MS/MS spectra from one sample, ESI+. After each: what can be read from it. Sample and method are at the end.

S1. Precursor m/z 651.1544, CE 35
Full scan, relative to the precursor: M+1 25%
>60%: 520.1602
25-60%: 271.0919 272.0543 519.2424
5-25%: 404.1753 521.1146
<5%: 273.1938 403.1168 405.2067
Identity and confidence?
Best ion formula, uncertain: C29H31O17+. A better scan would help confirm this. Retention 47.5 min.

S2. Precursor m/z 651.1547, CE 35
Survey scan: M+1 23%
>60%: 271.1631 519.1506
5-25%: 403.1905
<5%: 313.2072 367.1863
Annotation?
Best ion formula, uncertain: C29H31O17+. A better scan would help confirm this. Retention 47.5 min.
Annotated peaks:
  m/z 519.1506 C25H27O12+ (C4H4O5 lost)
Candidates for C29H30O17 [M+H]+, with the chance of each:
  Malonylapiin, O=C(O)CC(=O)OCC1OC(Oc2cc(O)c3c(=O)cc(-c4ccc(O)cc4)oc3c2)C(OC2OCC(O)(CO)C2O)C(O)C1O, p=17%
  not listed, p=83%

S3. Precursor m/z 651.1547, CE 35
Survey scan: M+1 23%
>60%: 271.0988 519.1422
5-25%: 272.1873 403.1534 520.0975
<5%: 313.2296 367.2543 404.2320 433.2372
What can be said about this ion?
Best ion formula, uncertain: C29H31O17+. A better scan would help confirm this. Much of the strong signal is not assigned to this ion. Retention 47.5 min.

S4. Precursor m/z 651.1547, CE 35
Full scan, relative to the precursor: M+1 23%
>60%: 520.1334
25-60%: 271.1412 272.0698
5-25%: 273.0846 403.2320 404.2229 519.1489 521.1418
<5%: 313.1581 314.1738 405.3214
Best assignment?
Best ion formula, uncertain: C29H31O17+. A better scan would help confirm this. Retention 47.5 min.

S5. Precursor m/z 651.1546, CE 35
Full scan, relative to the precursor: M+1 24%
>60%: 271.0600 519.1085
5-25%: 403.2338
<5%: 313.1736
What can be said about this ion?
C29H31O17+; most likely C29H30O17 as [M+H]+. No structure assigned. Retention 47.5 min.

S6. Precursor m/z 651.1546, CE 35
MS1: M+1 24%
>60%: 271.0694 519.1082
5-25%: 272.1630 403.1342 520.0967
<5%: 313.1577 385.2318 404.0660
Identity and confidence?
Best ion formula, uncertain: C29H31O17+. A better scan would help confirm this. Retention 47.5 min.

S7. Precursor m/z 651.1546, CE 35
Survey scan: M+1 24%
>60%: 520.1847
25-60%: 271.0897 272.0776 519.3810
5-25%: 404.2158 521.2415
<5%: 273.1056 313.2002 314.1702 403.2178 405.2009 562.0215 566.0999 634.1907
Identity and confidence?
Best ion formula, uncertain: C29H31O17+. A better scan would help confirm this. Much of the strong signal is not assigned to this ion. Retention 47.5 min.

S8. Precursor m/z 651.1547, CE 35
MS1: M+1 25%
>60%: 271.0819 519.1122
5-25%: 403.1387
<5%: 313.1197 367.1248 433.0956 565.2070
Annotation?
Best ion formula, uncertain: C29H31O17+. A better scan would help confirm this. Retention 47.6 min.
Annotated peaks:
  m/z 271.0819 C12H15O7+
  m/z 403.1387 C21H23O8+
  m/z 519.1122 C24H23O13+ (C5H8O4 lost)
Candidates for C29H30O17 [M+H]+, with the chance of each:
  Malonylapiin, O=C(O)CC(=O)OCC1OC(Oc2cc(O)c3c(=O)cc(-c4ccc(O)cc4)oc3c2)C(OC2OCC(O)(CO)C2O)C(O)C1O, p=17%
  not listed, p=83%

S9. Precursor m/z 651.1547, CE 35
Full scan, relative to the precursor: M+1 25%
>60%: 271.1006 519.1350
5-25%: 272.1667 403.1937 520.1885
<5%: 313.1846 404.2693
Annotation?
Best ion formula, uncertain: C29H31O17+. A better scan would help confirm this. Retention 47.6 min.
Annotated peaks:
  m/z 519.1350 C21H27O15+ (C8H4O2 lost)
Candidates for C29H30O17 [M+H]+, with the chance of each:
  Malonylapiin, O=C(O)CC(=O)OCC1OC(Oc2cc(O)c3c(=O)cc(-c4ccc(O)cc4)oc3c2)C(OC2OCC(O)(CO)C2O)C(O)C1O, p=17%
  not listed, p=83%

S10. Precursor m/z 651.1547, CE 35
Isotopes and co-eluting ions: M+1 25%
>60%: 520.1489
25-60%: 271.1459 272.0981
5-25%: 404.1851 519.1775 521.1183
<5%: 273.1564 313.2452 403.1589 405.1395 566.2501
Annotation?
Best ion formula, uncertain: C29H31O17+. A better scan would help confirm this. Much of the strong signal is not assigned to this ion. Retention 47.6 min.

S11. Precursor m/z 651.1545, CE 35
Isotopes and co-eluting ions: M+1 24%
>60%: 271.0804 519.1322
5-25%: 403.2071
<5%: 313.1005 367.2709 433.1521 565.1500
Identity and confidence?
Best ion formula, uncertain: C29H31O17+. A better scan would help confirm this. Retention 47.6 min.
Annotated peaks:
  m/z 271.0804 C12H15O7+
  m/z 519.1322 C21H27O15+ (C8H4O2 lost)
Candidates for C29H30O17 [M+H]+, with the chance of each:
  Malonylapiin, O=C(O)CC(=O)OCC1OC(Oc2cc(O)c3c(=O)cc(-c4ccc(O)cc4)oc3c2)C(OC2OCC(O)(CO)C2O)C(O)C1O, p=17%
  not listed, p=83%

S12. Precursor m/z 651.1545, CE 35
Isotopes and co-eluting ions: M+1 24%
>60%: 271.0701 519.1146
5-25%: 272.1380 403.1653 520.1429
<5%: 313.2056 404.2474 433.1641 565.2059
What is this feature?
Best ion formula, uncertain: C29H31O17+. A better scan would help confirm this. Retention 47.6 min.

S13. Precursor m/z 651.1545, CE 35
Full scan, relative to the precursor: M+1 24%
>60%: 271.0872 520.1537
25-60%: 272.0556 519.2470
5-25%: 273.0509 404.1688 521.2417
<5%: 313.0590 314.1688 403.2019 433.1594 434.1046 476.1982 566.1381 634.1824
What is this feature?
Best ion formula, uncertain: C29H31O17+. A better scan would help confirm this. Much of the strong signal is not assigned to this ion. Retention 47.6 min.

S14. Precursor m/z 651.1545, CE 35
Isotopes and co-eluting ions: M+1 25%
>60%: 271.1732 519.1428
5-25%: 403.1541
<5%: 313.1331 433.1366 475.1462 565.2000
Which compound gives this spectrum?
Best ion formula, uncertain: C29H31O17+. A better scan would help confirm this. Much of the strong signal is not assigned to this ion. Retention 47.6 min.

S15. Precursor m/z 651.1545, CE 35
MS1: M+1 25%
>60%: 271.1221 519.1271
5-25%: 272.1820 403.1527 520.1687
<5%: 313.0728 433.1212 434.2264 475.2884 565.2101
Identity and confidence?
Best ion formula, uncertain: C29H31O17+. A better scan would help confirm this. Much of the strong signal is not assigned to this ion. Retention 47.6 min.

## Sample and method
Listed for the study as a whole: Petroselinum crispum, blank sample
Instrument: LTQ-FT (Thermo Fisher Scientific)
Run details: organism: Petroselinum crispum; cultivar: Paramount; treatment: cultivation shelf grown, 15N labeled; tissue: shoot
Title: LC-MS analysis of parsley
